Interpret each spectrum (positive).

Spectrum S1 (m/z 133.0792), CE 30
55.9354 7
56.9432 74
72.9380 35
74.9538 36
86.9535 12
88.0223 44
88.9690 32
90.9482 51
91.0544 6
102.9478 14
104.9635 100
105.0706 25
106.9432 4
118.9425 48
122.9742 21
Likely inorganic or metal-containing ion. The spectrum may be mixed. RT 24.6 min.

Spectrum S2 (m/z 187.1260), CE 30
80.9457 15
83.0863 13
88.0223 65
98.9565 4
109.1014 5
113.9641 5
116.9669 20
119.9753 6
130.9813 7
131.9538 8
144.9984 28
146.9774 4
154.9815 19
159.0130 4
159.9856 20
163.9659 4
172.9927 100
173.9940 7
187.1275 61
Ion C9H19N2S+, likely [M+H]+ of C9H18N2S; structure open. Much of the strong signal is not assigned to this ion. The spectrum may be mixed. RT 24.6 min.

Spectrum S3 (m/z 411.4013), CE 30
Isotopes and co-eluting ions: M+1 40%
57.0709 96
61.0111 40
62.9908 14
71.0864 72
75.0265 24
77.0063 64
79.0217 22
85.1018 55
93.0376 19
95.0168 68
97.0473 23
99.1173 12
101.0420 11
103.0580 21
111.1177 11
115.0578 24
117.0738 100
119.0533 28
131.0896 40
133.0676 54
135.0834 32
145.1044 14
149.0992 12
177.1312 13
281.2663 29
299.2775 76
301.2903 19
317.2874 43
Low-mass fragments fit 111.1177 C8H15+, 99.1173 C7H15+, 85.1018 C6H13+, 71.0864 C5H11+. RT 24.6 min.

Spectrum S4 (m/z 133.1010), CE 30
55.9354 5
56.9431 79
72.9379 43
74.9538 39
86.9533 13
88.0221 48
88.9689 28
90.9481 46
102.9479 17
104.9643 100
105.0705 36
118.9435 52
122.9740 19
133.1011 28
Likely inorganic or metal-containing ion. RT 24.6 min.

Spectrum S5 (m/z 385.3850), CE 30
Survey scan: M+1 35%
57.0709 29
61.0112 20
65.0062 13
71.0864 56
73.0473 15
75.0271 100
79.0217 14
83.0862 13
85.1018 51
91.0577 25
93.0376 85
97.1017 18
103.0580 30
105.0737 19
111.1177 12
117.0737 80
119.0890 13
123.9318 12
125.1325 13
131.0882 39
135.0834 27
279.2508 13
Low-mass fragments fit 125.1325 C9H17+, 111.1177 C8H15+, 97.1017 C7H13+, 85.1018 C6H13+, 83.0862 C6H11+, 71.0864 C5H11+. RT 24.6 min.

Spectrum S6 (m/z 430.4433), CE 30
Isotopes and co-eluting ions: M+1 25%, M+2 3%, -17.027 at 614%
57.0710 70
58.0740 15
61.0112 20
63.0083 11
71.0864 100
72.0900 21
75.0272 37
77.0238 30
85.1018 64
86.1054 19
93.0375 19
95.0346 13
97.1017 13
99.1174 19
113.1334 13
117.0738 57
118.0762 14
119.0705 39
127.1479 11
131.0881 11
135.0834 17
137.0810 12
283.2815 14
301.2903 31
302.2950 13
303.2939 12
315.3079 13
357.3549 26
Low-mass fragments fit 127.1479 C9H19+, 119.0705 C5H11O3+, 113.1334 C8H17+, 99.1174 C7H15+, 97.1017 C7H13+, 85.1018 C6H13+, 77.0238 C2H5O3+, 71.0864 C5H11+. RT 24.6 min.

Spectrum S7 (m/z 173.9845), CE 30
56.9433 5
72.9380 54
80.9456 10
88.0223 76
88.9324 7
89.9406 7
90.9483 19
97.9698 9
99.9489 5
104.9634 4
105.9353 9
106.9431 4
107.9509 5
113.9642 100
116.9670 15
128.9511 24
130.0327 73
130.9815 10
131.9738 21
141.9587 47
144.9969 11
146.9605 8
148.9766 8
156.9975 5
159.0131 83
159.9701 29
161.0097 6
Likely inorganic or metal-containing ion. RT 24.6 min.

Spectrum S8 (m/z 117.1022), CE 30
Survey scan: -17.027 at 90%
58.0660 8 C3H8N+
70.0657 10 C4H8N+
72.0452 100 C3H6NO+
72.9379 4
84.9606 34
86.0970 6
88.0765 25 C4H10NO+
89.9641 8
Ion C5H13N2O+, likely [M+H]+ of C5H12N2O; structure open. RT 24.6 min.
Possible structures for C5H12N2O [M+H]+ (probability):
  Tetramethylurea, CN(C)C(=O)N(C)C: 0.53
  3-amino-N,N-dimethylpropanamide, CN(C)C(=O)CCN: 0.03
  none of these: 0.44

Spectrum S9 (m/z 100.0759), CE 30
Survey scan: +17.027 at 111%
55.0552 13 C4H7+
56.0507 2 C3H6N+
56.9925 1
58.0299 2 C2H4NO+
61.9341 1
66.8883 1
69.0342 2 C4H5O+
71.0499 4 C4H7O+
72.0452 2 C3H6NO+
81.0707 1
83.0863 17
100.0761 100 precursor
Ion formula probably C5H10NO+. RT 24.6 min.

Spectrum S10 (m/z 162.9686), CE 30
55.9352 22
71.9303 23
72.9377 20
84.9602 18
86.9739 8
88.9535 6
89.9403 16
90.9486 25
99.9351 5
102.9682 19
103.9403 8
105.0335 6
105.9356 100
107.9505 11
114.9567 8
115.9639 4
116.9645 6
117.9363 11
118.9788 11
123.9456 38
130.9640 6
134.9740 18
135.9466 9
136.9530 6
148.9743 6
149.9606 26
Likely inorganic or metal-containing ion. RT 24.6 min.

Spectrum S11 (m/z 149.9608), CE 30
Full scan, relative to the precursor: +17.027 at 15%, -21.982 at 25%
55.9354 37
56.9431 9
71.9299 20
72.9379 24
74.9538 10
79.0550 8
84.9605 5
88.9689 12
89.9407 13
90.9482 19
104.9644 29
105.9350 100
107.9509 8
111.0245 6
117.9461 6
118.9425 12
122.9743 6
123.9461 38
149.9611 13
Likely inorganic or metal-containing ion. RT 24.6 min.

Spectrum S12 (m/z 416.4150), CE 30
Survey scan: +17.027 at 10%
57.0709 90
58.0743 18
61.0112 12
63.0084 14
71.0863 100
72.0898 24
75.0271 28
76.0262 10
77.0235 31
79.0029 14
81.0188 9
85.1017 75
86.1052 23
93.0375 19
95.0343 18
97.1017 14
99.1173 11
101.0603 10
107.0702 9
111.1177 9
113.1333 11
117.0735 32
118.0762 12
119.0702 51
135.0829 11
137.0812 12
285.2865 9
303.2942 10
Low-mass fragments fit 119.0702 C5H11O3+, 113.1333 C8H17+, 111.1177 C8H15+, 107.0702 C4H11O3+, 101.0603 C5H9O2+, 99.1173 C7H15+, 97.1017 C7H13+, 85.1017 C6H13+, 77.0235 C2H5O3+, 71.0863 C5H11+. RT 24.6 min.

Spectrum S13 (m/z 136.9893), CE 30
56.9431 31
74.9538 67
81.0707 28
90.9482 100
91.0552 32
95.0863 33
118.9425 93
Likely inorganic or metal-containing ion. RT 24.6 min.

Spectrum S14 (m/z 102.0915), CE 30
55.0552 19 C4H7+
56.0507 16 C3H6N+
57.0709 18 C4H9+
58.0661 53 C3H8N+
59.0739 7
60.0453 36 C2H6NO+
69.9768 19
72.0452 14 C3H6NO+
74.0609 97 C3H8NO+
83.0489 7
84.9606 100
87.0682 9
Composition C5H12NO+; not identified further. RT 24.6 min.

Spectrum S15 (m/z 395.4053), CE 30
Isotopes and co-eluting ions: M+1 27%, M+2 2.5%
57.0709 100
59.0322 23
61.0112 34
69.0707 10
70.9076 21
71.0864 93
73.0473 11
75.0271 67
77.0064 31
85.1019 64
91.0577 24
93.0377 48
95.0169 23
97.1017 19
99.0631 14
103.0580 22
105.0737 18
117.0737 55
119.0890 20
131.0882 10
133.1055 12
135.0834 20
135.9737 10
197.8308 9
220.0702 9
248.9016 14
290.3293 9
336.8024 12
Low-mass fragments fit 97.1017 C7H13+, 85.1019 C6H13+, 71.0864 C5H11+, 69.0707 C5H9+. RT 24.6 min.

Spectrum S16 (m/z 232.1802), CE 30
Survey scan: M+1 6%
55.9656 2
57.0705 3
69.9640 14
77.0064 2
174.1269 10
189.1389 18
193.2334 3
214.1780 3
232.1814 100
Ion formula probably C14H22N3+. This scan alone may not settle the call. RT 24.6 min.

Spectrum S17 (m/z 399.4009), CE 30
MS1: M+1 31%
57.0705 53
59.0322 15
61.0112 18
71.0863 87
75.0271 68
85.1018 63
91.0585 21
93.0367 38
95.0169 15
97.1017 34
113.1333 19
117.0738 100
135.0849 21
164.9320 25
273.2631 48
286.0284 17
Low-mass fragments fit 113.1333 C8H17+, 97.1017 C7H13+, 85.1018 C6H13+, 71.0863 C5H11+, 57.0705 C4H9+. Candidate ion formulas, none certain: C26H55S+ (score 0.14, explains 71%). RT 24.6 min.

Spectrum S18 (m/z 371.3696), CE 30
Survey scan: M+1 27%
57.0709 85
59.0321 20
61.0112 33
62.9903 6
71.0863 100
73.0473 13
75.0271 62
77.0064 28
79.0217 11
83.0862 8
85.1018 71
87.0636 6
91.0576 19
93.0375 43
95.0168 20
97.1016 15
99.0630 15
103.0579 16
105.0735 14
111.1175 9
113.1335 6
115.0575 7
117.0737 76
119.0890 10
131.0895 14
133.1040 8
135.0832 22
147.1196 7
Low-mass fragments fit 113.1335 C8H17+, 111.1175 C8H15+, 97.1016 C7H13+, 85.1018 C6H13+, 83.0862 C6H11+, 71.0863 C5H11+. RT 24.6 min.

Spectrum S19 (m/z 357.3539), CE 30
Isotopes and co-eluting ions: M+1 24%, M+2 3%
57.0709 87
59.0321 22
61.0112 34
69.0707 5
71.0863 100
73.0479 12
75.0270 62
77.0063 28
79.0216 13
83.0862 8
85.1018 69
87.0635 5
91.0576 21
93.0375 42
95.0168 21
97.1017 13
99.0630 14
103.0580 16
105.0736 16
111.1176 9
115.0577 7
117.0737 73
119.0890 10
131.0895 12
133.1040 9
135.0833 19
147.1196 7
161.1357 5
Low-mass fragments fit 111.1176 C8H15+, 97.1017 C7H13+, 85.1018 C6H13+, 83.0862 C6H11+, 71.0863 C5H11+, 69.0707 C5H9+. RT 24.6 min.

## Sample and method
Organism: Homo sapiens
Acquired on: Agilent 6545 QTOF
Extract: 80% methanol
Strain: MDA-MB-231
Material: breast cancer cells
Genotype: KDM2B knockdown (shKDM2B)
Sample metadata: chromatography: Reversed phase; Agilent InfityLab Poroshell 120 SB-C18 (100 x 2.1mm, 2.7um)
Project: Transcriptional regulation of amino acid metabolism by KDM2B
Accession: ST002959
